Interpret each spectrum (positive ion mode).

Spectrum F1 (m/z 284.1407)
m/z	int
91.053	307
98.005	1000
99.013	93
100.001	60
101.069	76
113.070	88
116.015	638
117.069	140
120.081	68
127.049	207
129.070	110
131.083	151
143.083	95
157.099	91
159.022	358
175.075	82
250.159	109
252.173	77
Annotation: Low-mass fragments fit 129.070 C10H9+, 120.081 C8H10N+, 117.069 C9H9+, 101.069 C4H9N2O+. Retention 4.3 min.

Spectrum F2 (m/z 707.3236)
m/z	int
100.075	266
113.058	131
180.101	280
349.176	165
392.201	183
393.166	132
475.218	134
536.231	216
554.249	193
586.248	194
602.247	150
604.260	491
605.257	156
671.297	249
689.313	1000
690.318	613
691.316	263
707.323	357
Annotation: Neutral losses: H2O to 689.313, 2 H2O to 671.297. Retention 4.4 min.

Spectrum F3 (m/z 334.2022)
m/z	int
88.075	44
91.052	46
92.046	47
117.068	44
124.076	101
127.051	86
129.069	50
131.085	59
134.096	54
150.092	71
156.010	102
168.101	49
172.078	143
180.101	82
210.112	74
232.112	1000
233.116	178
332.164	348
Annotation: Ion formula probably C19H28NO4+. This scan alone may not settle the call. (p = 0.67). Retention 4.0 min.
Peak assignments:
  m/z 88.075 C4H10NO+
  m/z 117.068 C9H9+
  m/z 124.076 C7H10NO+
  m/z 129.069 C10H9+
  m/z 131.085 C10H11+
  m/z 134.096 C9H12N+
  m/z 168.101 C9H14NO2+ loss of C10H14O2
  m/z 180.101 C10H14NO2+ loss of C9H14O2
  m/z 210.112 C11H16NO3+ loss of C8H12O
  m/z 232.112 C17H14N+ loss of C2H14O4

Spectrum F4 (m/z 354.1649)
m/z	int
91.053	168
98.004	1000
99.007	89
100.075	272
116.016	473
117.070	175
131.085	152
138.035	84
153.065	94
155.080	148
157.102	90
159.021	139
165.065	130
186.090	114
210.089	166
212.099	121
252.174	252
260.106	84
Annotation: Low-mass fragments fit 131.085 C10H11+, 117.070 C9H9+. Retention 4.4 min.

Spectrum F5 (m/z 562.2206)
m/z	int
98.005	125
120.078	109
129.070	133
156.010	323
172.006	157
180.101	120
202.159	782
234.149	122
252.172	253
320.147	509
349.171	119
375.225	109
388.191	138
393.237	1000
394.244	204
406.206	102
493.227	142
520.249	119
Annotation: Low-mass fragments fit 129.070 C10H9+. Retention 4.3 min.

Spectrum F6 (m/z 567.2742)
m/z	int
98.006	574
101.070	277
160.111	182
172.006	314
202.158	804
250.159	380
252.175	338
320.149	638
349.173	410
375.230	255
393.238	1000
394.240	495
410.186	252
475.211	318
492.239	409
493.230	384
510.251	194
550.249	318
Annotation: Candidate ion formulas, none certain: C25H47N2O8S2+ (100% of fragment height). Neutral losses: NH3 to 550.249, C2H5NO2 to 492.239. Low-mass fragments fit 160.111 C11H14N+, 101.070 C4H9N2O+. Retention 4.3 min.

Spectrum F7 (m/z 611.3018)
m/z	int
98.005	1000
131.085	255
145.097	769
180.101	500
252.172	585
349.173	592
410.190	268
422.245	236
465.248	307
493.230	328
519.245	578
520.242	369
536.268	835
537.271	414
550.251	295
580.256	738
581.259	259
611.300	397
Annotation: Neutral losses: CH5N to 580.256, C2H5NO2 to 536.268. Low-mass fragments fit 131.085 C10H11+. Retention 4.3 min.

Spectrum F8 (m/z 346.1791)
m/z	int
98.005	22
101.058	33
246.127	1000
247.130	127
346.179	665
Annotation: Ion formula probably C23H24NO2+. (p = 0.66). Retention 4.2 min.
Peak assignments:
  m/z 246.127 C18H16N+ loss of C5H8O2
  m/z 346.179 C23H24NO2+ precursor

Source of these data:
Species: Homo sapiens
Instrument: maXis
Preparation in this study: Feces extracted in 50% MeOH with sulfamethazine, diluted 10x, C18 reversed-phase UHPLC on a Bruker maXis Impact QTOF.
Study design: Fecal samples from people with HIV who use opioids and methamphetamine were profiled by untargeted metabolomics. Each sample was run with and without a buffer, alongside blanks and standard mixes. The design mainly compares the two preparations.
Extract: 50% methanol
Clinical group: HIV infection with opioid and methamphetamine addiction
Treatment: no buffer
Method: C18 RP-UHPLC, Bruker maXis Impact
Material: feces
Title: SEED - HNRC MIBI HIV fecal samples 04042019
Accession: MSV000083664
